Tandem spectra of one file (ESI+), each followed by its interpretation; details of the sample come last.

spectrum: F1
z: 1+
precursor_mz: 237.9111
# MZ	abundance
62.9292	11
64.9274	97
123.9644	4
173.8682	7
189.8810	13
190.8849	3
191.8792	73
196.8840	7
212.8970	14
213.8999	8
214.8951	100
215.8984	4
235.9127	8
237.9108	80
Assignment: Reads as inorganic or metal-containing ion. Observed at 992 s. Collision energy 53.

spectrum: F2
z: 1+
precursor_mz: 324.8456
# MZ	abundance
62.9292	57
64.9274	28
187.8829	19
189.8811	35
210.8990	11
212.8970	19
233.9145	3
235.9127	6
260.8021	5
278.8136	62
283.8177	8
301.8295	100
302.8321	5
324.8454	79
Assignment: Reads as inorganic or metal-containing ion. Observed at 993 s. Collision energy 53.

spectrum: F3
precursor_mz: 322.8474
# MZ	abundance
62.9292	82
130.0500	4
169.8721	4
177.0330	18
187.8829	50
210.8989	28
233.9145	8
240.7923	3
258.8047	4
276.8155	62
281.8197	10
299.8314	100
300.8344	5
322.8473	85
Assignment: Reads as inorganic or metal-containing ion. Observed at 993 s. Collision energy 53.

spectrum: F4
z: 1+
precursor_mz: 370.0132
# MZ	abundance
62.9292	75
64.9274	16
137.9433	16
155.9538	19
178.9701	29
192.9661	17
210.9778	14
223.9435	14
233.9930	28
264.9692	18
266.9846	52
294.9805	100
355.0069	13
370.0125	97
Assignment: Reads as inorganic or metal-containing ion. Observed at 993 s. Collision energy 53.

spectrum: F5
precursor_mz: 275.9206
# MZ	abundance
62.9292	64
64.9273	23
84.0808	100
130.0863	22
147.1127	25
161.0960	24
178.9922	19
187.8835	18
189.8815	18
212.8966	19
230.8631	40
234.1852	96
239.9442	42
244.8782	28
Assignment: Reads as inorganic or metal-containing ion. Observed at 995 s. Collision energy 53.

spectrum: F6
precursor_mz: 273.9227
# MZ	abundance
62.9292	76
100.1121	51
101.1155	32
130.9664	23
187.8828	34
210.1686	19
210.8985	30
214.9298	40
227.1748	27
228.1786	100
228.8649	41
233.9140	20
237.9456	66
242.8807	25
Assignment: Reads as inorganic or metal-containing ion. Observed at 995 s. Collision energy 53.

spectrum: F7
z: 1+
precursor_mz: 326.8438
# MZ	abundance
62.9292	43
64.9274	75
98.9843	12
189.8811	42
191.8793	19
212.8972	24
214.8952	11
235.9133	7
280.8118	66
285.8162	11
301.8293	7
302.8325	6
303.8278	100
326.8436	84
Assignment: Reads as inorganic or metal-containing ion. Observed at 996 s. Collision energy 53.

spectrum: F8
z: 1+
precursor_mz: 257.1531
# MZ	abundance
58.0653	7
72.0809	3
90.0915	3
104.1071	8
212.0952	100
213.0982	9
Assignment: Losses from the precursor: C2H7N to 212.0952. Low-mass fragments fit 104.1071 C5H14NO+, 58.0653 C3H8N+. Formula: undetermined. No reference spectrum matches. Observed at 999 s. Collision energy 53.

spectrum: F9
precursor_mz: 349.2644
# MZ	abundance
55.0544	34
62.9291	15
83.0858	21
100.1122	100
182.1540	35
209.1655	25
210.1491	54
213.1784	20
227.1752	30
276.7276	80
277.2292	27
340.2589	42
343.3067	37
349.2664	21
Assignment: Low-mass fragments fit 100.1122 C6H14N+, 83.0858 C6H11+, 55.0544 C4H7+. Formula: undetermined. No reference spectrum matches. Observed at 1000 s. Collision energy 53.

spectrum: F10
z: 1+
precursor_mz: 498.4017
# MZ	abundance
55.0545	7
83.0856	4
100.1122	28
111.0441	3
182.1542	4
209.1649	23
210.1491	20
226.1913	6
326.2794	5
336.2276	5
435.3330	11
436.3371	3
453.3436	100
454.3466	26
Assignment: Losses from the precursor: C2H7N to 453.3436. Low-mass fragments fit 100.1122 C6H14N+, 55.0545 C4H7+. Formula: undetermined. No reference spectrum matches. Observed at 1001 s. Collision energy 53.

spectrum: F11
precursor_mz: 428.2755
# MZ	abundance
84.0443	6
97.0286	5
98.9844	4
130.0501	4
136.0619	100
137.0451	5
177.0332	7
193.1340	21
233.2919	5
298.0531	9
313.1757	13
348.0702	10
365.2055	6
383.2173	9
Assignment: Low-mass fragments fit 136.0619 C5H6N5+, 84.0443 C4H6NO+. Formula: undetermined. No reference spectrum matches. Observed at 1001 s. Collision energy 53.

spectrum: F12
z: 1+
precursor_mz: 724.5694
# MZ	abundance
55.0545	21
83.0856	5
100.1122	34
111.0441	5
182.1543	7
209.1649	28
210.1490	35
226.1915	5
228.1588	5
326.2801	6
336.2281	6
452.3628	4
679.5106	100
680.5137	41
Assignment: Low-mass fragments fit 111.0441 C6H7O2+, 100.1122 C6H14N+, 83.0856 C6H11+, 55.0545 C4H7+. Formula: undetermined. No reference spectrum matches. Observed at 1001 s. Collision energy 53.

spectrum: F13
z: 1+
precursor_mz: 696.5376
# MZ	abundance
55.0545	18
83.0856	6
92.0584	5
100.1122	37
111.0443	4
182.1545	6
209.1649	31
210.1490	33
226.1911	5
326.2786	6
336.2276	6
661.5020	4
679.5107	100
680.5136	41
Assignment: [M+NH4]+ of C36H66N6O6; a weak lead is O=C1CCCCC(=O)NCCCCCCNC(=O)CCCCC(=O)NCCCCCCNC(=O)CCCCC(=O)NCCCCCCN1 or something close to it. Observed at 1002 s. Collision energy 53.
Structure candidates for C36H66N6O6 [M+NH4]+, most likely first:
O=C1CCCCC(=O)NCCCCCCNC(=O)CCCCC(=O)NCCCCCCNC(=O)CCCCC(=O)NCCCCCCN1 (0.36)
not listed (0.64)
Peaks:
55.0545 C4H7+
83.0856 C6H11+
100.1122 C6H14N+
111.0443 C6H7O2+
182.1545 C11H20NO+
209.1649 C12H21N2O+
210.1490 C12H20NO2+
226.1911 C12H24N3O+
336.2276 C18H30N3O3+
661.5020 C36H65N6O5+
679.5107 C36H67N6O6+

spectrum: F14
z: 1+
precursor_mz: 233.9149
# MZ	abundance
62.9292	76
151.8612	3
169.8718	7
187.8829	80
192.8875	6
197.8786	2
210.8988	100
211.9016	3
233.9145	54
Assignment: Reads as inorganic or metal-containing ion. Observed at 1003 s. Collision energy 53.

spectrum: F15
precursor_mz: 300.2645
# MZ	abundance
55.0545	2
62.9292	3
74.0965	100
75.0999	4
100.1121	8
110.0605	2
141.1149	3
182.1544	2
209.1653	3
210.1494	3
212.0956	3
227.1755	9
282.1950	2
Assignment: Tentative formulas, best first: C16H34N3O2+ (score 0.62, explains 62%). The first would be C16H33N3O2 as [M+H]+. Assuming C16H34N3O2+: fragments: 227.1755 C12H23N2O2+, 100.1121 C6H14N+, 74.0965 C4H12N+. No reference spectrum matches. Observed at 1004 s. Collision energy 53.

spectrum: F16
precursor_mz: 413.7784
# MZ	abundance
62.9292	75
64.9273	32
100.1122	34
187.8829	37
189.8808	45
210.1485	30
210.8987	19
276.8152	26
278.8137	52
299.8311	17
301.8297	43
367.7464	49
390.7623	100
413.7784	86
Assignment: Reads as inorganic or metal-containing ion. Observed at 1005 s. Collision energy 53.

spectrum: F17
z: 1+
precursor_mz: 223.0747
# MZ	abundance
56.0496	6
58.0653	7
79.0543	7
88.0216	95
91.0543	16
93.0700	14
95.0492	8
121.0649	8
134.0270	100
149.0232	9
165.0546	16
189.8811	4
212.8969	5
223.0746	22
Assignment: [M+H]+ of C7H14N2O4S, probably Cystathionine, NC(CCSCC(N)C(=O)O)C(=O)O. Class: Carboxylic acids and derivatives. Observed at 1007 s. Collision energy 53.
Structure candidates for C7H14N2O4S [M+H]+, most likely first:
Cystathionine, NC(CCSCC(N)C(=O)O)C(=O)O (0.79)
not listed (0.21)
Peaks:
56.0496 C3H6N+
58.0653 C3H8N+
79.0543 C6H7+
88.0216 C3H6NS+
91.0543 C7H7+
93.0700 C7H9+
95.0492 C6H7O+
134.0270 C4H8NO2S+
223.0746 precursor

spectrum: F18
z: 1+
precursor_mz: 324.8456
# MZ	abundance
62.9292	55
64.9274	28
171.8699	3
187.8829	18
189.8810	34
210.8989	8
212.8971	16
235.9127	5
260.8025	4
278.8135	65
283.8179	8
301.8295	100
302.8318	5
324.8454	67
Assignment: Reads as inorganic or metal-containing ion. Observed at 1008 s. Collision energy 53.

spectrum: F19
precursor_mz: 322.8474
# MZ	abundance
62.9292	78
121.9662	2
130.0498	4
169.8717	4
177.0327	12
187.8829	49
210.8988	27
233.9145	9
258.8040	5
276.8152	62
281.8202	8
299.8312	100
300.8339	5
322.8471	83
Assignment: Reads as inorganic or metal-containing ion. Observed at 1008 s. Collision energy 53.

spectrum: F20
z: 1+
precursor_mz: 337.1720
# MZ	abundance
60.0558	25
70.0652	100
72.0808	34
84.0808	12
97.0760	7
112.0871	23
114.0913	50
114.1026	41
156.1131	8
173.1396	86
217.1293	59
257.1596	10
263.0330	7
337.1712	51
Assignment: Tentative composition C12H25N4O7+. Observed at 1008 s. Collision energy 53.
Peaks:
70.0652 C4H8N+
72.0808 C4H10N+
84.0808 C5H10N+
97.0760 C5H9N2+
112.0871 C5H10N3+
114.0913 C6H12NO+
114.1026 C5H12N3+
156.1131 C7H14N3O+
173.1396 C7H17N4O+
217.1293 C8H17N4O3+
337.1712 precursor

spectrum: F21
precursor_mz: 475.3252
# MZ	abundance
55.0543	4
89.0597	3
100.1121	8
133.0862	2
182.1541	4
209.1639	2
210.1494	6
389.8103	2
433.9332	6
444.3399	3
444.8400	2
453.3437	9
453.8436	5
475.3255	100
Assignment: Low-mass fragments fit 133.0862 C6H13O3+, 100.1121 C6H14N+, 89.0597 C4H9O2+, 55.0543 C4H7+. Formula: undetermined. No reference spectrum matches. Observed at 1008 s. Collision energy 53.

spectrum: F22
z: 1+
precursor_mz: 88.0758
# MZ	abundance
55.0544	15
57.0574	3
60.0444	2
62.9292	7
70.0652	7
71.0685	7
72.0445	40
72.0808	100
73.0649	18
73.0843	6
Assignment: C4H10NO+; most likely C4H9NO as [M+H]+. No structure assigned. Observed at 1010 s. Collision energy 53.

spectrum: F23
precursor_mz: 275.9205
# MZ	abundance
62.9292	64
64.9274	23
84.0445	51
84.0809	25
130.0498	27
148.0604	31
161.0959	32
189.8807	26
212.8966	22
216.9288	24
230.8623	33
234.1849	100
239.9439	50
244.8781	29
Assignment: Reads as inorganic or metal-containing ion. Observed at 1011 s. Collision energy 53.

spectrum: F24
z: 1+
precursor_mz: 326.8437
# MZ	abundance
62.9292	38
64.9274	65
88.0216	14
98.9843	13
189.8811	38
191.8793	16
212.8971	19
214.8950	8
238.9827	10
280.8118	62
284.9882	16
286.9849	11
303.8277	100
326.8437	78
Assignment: Reads as inorganic or metal-containing ion. Observed at 1011 s. Collision energy 53.

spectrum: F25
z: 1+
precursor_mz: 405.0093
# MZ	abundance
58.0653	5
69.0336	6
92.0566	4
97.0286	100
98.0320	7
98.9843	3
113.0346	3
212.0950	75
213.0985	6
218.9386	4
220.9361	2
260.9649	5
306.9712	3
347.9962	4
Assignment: [M+H]+ of C9H14N2O12P2; best candidate, uncertain: Uridine 5'-diphosphate, O=c1ccn(C2OC(COP(=O)(O)OP(=O)(O)O)C(O)C2O)c(=O)[nH]1. Observed at 1012 s. Collision energy 53.
Structure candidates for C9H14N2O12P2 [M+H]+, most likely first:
Uridine 5'-diphosphate, O=c1ccn(C2OC(COP(=O)(O)OP(=O)(O)O)C(O)C2O)c(=O)[nH]1 (0.58)
O=c1ccn(C2OC(COP(=O)(O)O)C(OP(=O)(O)O)C2O)c(=O)[nH]1 (0.09)
O=c1cc(P(=O)(O)O)n(C2OC(COP(=O)(O)O)C(O)C2O)c(=O)[nH]1 (0.03)
not listed (0.30)
Peaks:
58.0653 C3H8N+
69.0336 C4H5O+
97.0286 C5H5O2+

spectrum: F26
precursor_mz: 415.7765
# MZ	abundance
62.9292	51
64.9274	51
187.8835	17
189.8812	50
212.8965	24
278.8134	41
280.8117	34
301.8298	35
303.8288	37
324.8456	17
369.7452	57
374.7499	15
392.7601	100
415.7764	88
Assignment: Reads as inorganic or metal-containing ion. Observed at 1012 s. Collision energy 53.

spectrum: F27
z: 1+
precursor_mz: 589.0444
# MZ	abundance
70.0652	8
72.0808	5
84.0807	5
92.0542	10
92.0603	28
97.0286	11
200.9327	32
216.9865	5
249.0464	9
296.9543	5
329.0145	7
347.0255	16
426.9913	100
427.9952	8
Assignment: [M+Na]+ of C15H24N2O17P2; a weak lead is Uridine diphosphate glucose, O=c1nc(O)ccn1C1OC(COP(=O)(O)OP(=O)(O)OC2OC(CO)C(O)C(O)C2O)C(O)C1O or something close to it. Observed at 1013 s. Collision energy 53.

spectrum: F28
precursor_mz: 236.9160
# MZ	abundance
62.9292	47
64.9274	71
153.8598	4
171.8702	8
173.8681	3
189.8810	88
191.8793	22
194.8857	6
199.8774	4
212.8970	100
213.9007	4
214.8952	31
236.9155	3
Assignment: Reads as inorganic or metal-containing ion. Observed at 1015 s. Collision energy 53.

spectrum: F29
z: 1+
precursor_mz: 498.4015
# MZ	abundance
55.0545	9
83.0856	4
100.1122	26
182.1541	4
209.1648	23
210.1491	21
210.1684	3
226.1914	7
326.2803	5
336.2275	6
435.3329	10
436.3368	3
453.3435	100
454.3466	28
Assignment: Losses from the precursor: C2H7N to 453.3435. Low-mass fragments fit 100.1122 C6H14N+, 55.0545 C4H7+. Formula: undetermined. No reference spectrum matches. Observed at 1016 s. Collision energy 53.

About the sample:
Instrument: Thermo Q Exactive Orbitrap
Run details: method: MS/MS positive mode; run type: pooled QC; chromatography: HILIC; SeQuant ZIC-pHILIC (150 x 4.2 mm, 5 um); material: Cultured cells
Title: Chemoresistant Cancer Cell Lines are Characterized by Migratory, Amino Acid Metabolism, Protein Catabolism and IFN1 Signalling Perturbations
